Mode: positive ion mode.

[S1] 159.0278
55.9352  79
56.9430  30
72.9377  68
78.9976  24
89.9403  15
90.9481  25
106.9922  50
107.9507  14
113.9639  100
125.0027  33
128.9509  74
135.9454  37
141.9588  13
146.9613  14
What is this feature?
Reads as inorganic or metal-containing ion. It comes off at 69 s.

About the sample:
Acquired on: Q Exactive
Method: C8 column, positive mode, Q Exactive
Run type: pooled QC
Dataset: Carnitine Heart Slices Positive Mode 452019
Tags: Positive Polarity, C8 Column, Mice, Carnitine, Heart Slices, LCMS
